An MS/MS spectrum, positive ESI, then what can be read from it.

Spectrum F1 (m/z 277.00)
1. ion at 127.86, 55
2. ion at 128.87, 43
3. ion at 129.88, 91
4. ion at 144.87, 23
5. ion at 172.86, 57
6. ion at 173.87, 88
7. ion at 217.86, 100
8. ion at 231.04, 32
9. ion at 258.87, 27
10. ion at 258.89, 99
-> Reads as inorganic or metal-containing ion. This scan alone may not settle the call. Estimated probability 0.78. RT = 0.1 min

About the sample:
MS platform: ABI Sciex 5600 TripleTOF
Study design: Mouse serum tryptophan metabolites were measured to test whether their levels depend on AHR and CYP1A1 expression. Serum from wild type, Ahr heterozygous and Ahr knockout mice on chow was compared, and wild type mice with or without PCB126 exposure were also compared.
Run details: run type: standard; chromatography: Reversed phase; ACQUITY UPLC BEH C18 (100 x 2.1mm,1.7um); material: Blood (serum)
Project: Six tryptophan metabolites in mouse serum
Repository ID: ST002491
